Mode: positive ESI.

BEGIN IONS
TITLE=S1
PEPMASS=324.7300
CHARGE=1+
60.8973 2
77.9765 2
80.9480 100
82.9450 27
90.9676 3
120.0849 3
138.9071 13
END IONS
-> Reads as inorganic or metal-containing ion. It comes off at 5.1 min.

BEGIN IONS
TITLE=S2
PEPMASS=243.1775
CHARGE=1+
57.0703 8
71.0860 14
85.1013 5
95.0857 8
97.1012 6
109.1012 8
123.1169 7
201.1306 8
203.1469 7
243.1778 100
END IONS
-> Mass differences fit C3H6 to 201.1306. Tentative formulas, best first: C14H27OS+, score 0.84. Assuming C14H27OS+: fragments: 203.1469 C11H23OS+, 201.1306 C11H21OS+, 123.1169 C9H15+, 109.1012 C8H13+, 97.1012 C7H13+, 95.0857 C7H11+, 85.1013 C6H13+, 71.0860 C5H11+, 57.0703 C4H9+. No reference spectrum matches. It comes off at 5.1 min.

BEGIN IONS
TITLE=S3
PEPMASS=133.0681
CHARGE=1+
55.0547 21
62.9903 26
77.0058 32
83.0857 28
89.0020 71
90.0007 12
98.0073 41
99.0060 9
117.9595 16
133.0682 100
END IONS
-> C6H13OS+; most likely C6H12OS as [M+H]+. No structure assigned. It comes off at 5.2 min.

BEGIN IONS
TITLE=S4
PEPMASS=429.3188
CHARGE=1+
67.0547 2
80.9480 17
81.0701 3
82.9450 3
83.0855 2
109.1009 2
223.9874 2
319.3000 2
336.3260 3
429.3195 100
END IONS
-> The ion is C22H46NaO6+. Another ion of the same compound would help confirm this. It comes off at 5.5 min.

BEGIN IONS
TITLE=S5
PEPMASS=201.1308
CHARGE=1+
69.0701 7 C5H9+
77.0058 7 C2H5OS+
81.0700 7 C6H9+
82.9449 7
95.0856 23 C7H11+
109.1011 6 C8H13+ (C3H8OS lost)
128.1435 36
151.1479 6 C11H19+ (H2OS lost)
161.0991 12 C8H17OS+ (C3H4 lost)
201.1307 100 precursor
END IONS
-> The ion is C11H21OS+. It comes off at 5.7 min.

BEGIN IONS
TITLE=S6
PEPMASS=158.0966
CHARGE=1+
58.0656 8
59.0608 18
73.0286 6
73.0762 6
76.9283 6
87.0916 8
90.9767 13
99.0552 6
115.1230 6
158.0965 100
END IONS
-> No formula scored well. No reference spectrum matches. It comes off at 5.8 min.

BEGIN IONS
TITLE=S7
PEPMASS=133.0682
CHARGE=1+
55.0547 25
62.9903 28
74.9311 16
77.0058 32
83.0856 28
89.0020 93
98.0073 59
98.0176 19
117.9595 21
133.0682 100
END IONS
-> C6H13OS+; most likely C6H12OS as [M+H]+. No structure assigned. It comes off at 6.1 min.

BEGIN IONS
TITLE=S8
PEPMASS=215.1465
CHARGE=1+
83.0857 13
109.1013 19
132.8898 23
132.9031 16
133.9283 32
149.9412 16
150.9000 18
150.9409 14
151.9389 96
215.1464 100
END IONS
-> Best ion formula, uncertain: C12H23OS+. This spectrum alone may not be enough to confirm it. Much of the strong signal is not assigned to this ion. It comes off at 6.1 min.

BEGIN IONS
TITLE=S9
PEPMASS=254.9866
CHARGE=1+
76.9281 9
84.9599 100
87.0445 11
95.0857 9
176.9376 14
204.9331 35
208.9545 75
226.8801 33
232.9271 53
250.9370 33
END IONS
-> Reads as inorganic or metal-containing ion. It comes off at 6.2 min.

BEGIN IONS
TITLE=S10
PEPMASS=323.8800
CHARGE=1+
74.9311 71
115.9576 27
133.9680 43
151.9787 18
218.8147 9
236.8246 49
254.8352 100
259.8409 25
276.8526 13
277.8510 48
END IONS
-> Reads as inorganic or metal-containing ion. It comes off at 6.2 min.

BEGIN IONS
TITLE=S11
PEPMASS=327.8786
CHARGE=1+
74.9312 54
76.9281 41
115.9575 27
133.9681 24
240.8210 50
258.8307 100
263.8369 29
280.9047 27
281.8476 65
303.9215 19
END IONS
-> Reads as inorganic or metal-containing ion. It comes off at 6.3 min.

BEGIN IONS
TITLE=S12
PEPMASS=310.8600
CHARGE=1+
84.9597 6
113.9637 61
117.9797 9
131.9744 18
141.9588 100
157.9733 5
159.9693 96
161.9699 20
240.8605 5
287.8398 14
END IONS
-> Reads as inorganic or metal-containing ion. It comes off at 6.3 min.

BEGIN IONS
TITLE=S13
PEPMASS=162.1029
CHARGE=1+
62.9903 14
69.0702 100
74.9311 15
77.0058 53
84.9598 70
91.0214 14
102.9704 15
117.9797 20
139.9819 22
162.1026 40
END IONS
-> C8H17OS+; most likely C8H16OS as [M+H]+. No structure assigned. The selected precursor is its M+1 isotope peak. It comes off at 6.3 min.

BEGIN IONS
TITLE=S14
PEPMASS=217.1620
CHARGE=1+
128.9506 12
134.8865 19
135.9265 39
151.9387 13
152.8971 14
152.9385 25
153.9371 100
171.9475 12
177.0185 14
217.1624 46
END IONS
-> Best ion formula, uncertain: C12H25OS+. This spectrum alone may not be enough to confirm it. Much of the strong signal is not assigned to this ion. It comes off at 6.3 min.

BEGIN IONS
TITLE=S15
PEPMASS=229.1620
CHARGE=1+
69.0703 6 C5H9+
81.0700 7 C6H9+
83.0856 7 C6H11+
91.0211 6 C3H7OS+
95.0854 9 C7H11+
97.1012 6 C7H13+
109.1012 9 C8H13+
123.1167 8 C9H15+
224.9326 6
229.1622 100 precursor
END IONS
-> C13H25OS+; most likely C13H24OS as [M+H]+. No structure assigned. It comes off at 6.4 min.

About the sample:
Instrument: Q Exactive
Study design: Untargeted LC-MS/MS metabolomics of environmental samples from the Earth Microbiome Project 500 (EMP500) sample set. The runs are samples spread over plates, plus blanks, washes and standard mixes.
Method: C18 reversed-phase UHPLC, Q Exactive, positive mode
Run type: blank
Project: EMP 500 Metabolomics
Accession: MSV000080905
